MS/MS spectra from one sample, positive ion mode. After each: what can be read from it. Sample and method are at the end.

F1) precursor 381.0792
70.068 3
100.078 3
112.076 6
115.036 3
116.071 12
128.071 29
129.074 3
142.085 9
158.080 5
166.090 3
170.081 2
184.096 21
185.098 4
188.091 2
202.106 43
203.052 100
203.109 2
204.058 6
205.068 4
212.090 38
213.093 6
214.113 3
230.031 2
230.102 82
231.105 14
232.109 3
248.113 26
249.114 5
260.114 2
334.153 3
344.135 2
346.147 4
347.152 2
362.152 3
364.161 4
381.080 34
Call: By mass alone: 128.071 C6H10NO2+, 116.071 C5H10NO2+. Retention 16 s.

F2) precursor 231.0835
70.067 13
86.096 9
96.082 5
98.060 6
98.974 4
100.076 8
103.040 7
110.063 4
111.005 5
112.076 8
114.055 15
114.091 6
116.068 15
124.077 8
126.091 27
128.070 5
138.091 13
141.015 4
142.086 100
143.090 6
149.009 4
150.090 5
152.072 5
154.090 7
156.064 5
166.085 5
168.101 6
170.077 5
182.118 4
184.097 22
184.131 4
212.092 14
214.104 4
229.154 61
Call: By mass alone: 138.091 C8H12NO+, 114.055 C5H8NO2+, 98.060 C5H8NO+. Retention 23 s.

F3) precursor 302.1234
70.066 7
84.082 5
97.028 10 C5H5O2+
110.072 7
112.076 17 C6H10NO+ (C7H10O6 lost)
116.067 6
124.076 5 C7H10NO+ (C6H10O6 lost)
128.070 10 C6H10NO2+ (C7H10O5 lost)
128.107 16 C7H14NO+ (C6H6O6 lost)
136.075 5 C8H10NO+ (C5H10O6 lost)
138.090 4 C8H12NO+ (C5H8O6 lost)
140.071 10 C7H10NO2+ (C6H10O5 lost)
142.086 13 C7H12NO2+ (C6H8O5 lost)
144.101 28 C7H14NO2+ (C6H6O5 lost)
152.070 11 C8H10NO2+ (C5H10O5 lost)
154.085 16 C8H12NO2+ (C5H8O5 lost)
156.102 31 C8H14NO2+ (C5H6O5 lost)
164.071 7 C9H10NO2+ (C4H10O5 lost)
170.081 4 C8H12NO3+ (C5H8O4 lost)
178.085 7 C10H12NO2+ (C3H8O5 lost)
186.113 5 C9H16NO3+ (C4H4O4 lost)
194.079 5
196.098 26 C10H14NO3+ (C3H6O4 lost)
198.112 6 C10H16NO3+ (C3H4O4 lost)
214.107 91 C10H16NO4+ (C3H4O3 lost)
222.110 7
224.091 7 C11H14NO4+ (C2H6O3 lost)
226.106 11 C11H16NO4+ (C2H4O3 lost)
228.086 8 C10H14NO5+ (C3H6O2 lost)
232.117 18 C10H18NO5+ (C3H2O2 lost)
242.103 18 C11H16NO5+ (C2H4O2 lost)
252.121 9
256.081 10 C11H14NO6+ (C2H6O lost)
270.133 100
284.114 23 C13H18NO6+ (H2O lost)
288.144 41
Call: Ion formula probably C13H20NO7+. Retention 28 s.

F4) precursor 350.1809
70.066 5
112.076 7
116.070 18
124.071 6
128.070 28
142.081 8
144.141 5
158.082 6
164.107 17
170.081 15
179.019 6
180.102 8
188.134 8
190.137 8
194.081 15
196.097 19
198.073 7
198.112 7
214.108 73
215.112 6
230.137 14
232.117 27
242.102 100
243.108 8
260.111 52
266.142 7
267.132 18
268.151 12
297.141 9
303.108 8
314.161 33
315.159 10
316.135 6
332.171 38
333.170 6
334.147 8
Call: Mass differences fit H2O to 332.171, 2 H2O to 314.161. Ranked ion formulas (unconfirmed): C15H28NO8+ 0.87. Top candidate: [M+H]+ of C15H27NO8. Assuming C15H28NO8+: fragment formulas: 332.171 C15H26NO7+, 314.161 C15H24NO6+, 260.111 C11H18NO6+, 232.117 C10H18NO5+, 230.137 C11H20NO4+, 214.108 C10H16NO4+, 198.112 C10H16NO3+, 180.102 C10H14NO2+, 179.019 C5H7O7+, 170.081 C8H12NO3+, 164.107 C10H14NO+, 128.070 C6H10NO2+, 116.070 C5H10NO2+, 112.076 C6H10NO+, 70.066 C4H8N+. Retention 31 s.

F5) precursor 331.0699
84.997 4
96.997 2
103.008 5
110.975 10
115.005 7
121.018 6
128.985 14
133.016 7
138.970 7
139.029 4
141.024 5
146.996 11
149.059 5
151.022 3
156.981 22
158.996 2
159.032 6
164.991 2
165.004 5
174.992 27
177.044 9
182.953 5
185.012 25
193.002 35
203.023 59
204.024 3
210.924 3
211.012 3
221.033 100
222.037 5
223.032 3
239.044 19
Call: Likely calcium adduct ion: CaC12H19O8+. Retention 96 s.

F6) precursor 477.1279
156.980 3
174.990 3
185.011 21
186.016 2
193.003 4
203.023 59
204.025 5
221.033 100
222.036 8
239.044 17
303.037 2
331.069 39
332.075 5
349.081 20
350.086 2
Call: Reads as metal adduct ion. Retention 96 s.

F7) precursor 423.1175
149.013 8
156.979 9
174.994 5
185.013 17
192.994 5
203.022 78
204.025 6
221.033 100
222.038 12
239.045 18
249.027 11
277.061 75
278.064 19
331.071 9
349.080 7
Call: Mass differences fit C6H10O4 to 277.061. Ranked ion formulas (unconfirmed): C14H23N4O9S+ 0.08. Retention 100 s.

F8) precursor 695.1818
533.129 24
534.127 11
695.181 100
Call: Ion formula probably C29H36NaO18+. A better scan would help confirm this. Retention 136 s.

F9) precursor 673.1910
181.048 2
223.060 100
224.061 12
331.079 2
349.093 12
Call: Ranked ion formulas (unconfirmed): C36H33O13+ 0.41. Retention 137 s.

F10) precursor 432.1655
123.044 14 C7H7O2+
147.044 9 C9H7O2+
165.054 100 C9H9O3+
166.058 7
239.020 6 C10H7O7+ (C12H19NO lost)
284.054 5 C15H10NO5+ (C7H16O3 lost)
317.100 45 C17H17O6+ (C5H9NO2 lost)
318.105 11
Call: Ion formula probably C22H26NO8+. Retention 137 s.

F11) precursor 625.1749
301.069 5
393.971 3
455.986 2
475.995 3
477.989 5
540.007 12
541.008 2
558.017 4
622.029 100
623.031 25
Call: Composition C28H33O16+; not identified further. Much of the strong signal is not assigned to this ion. Retention 139 s.

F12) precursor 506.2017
123.044 12 C7H7O2+
126.091 6 C7H12NO+
139.039 4
147.044 11 C9H7O2+
151.039 17 C8H7O3+
165.055 9 C9H9O3+
186.112 19 C9H16NO3+
191.069 51 C11H11O3+
192.074 7
198.111 22 C10H16NO3+
203.067 5
216.122 15 C10H18NO4+
219.066 12 C12H11O4+
220.069 4
221.081 4 C12H13O4+
231.066 4
259.098 4
262.126 6
267.086 7 C13H15O6+
271.104 4
288.118 4
300.118 12 C14H20O7+•
303.087 8 C16H15O6+
307.119 10
318.135 16 C17H20NO5+ (C8H12O5 lost)
327.087 5 C18H15O6+ (C7H17NO4 lost)
329.067 9 C17H13O7+ (C8H19NO3 lost)
336.143 56 C17H22NO6+ (C8H10O4 lost)
337.149 9
343.117 7 C19H19O6+ (C6H13NO4 lost)
354.155 14 C17H24NO7+ (C8H8O3 lost)
470.184 8
488.192 100 C25H30NO9+ (H2O lost)
489.195 29
490.204 6
506.201 40 precursor
Call: Likely formula C25H31NO10 ([M+H]+, ion C25H32NO10+). Retention 183 s.

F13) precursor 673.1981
109.028 4
127.039 6 C6H7O3+
139.039 6 C7H7O3+
145.049 3
181.049 100 C9H9O4+
182.053 13
187.061 13 C8H11O5+
191.068 3
195.029 8 C9H7O5+
223.059 31 C11H11O5+
224.066 4
225.067 2
247.064 3
273.075 25 C15H13O5+
274.079 2
315.090 3
329.103 8 C18H17O6+
331.082 7 C17H15O7+
339.086 4
349.092 42 C17H17O8+
350.095 8
357.097 41 C19H17O7+
358.105 7
561.160 4 C27H29O13+ (C2H8O5 lost)
Call: Ion formula probably C29H37O18+. Retention 186 s.

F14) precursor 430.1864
123.044 22 C7H7O2+
123.079 5 C8H11O+
124.048 9
140.107 53 C8H14NO+
141.109 6
147.044 14 C9H7O2+
150.078 11
163.075 36 C10H11O2+
165.055 9 C9H9O3+
173.059 15 C11H9O2+
175.076 6
181.049 9 C9H9O4+
189.075 6 C8H13O5+
191.069 89 C11H11O3+
192.072 16
193.080 5
203.064 6
207.065 8 C11H11O4+
215.110 5
221.082 5 C12H13O4+
260.127 35 C15H18NO3+ (C8H10O4 lost)
261.117 6
271.064 6
278.138 100 C15H20NO4+ (C8H8O3 lost)
279.142 17
317.098 5
325.107 8 C19H17O5+ (C4H11NO2 lost)
343.121 11 C22H17NO3+•
430.186 23 precursor
Call: Likely formula C23H27NO7 ([M+H]+, ion C23H28NO7+). Retention 190 s.

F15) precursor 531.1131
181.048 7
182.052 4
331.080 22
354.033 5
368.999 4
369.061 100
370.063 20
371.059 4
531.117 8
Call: Mass differences fit C6H10O5 to 369.061. Retention 211 s.

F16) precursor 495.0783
113.026 3
187.109 4
220.082 4
319.046 100 C15H11O8+ (C6H8O6 lost)
320.044 17
321.047 4
331.081 92 C17H15O7+ (C4H4O7 lost)
332.085 21
333.093 5
341.116 3
Call: [M+H]+ of C21H18O14; a weak lead is Myricetin 3-glucuronide, O=C(O)C1OC(Oc2c(-c3cc(O)c(O)c(O)c3)oc3cc(O)cc(O)c3c2=O)C(O)C(O)C1O or something close to it. Class: Flavonoids. Retention 212 s.
Structure candidates for C21H18O14 [M+H]+, most likely first: Myricetin 3-glucuronide, O=C(O)C1OC(Oc2c(-c3cc(O)c(O)c(O)c3)oc3cc(O)cc(O)c3c2=O)C(O)C(O)C1O: 0.13; something else: 0.87

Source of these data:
Source given for the study: food fermentation metagenome
Instrument: maXis
Study design: Untargeted metabolomics survey of fermented liquids, beverages and infant formulas from the Global FoodOmics project, extracted with ethanol. The runs cover many different food types with no treatment design; blanks and standard mixes are included.
Preparation in this study: Standard ethanol extraction; C18 reversed-phase UHPLC, Bruker maXis Impact QTOF, positive polarity LC-MS/MS.
Material: barefoot merlot
Method: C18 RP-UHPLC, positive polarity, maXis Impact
Food category: Wine_table_red
Extract: ethanol
Title: GFOP - Food - Plate18 fermentedLQ
Tags: Global FoodOmics, GFOP, food, fermented, liquid, beverage
Repository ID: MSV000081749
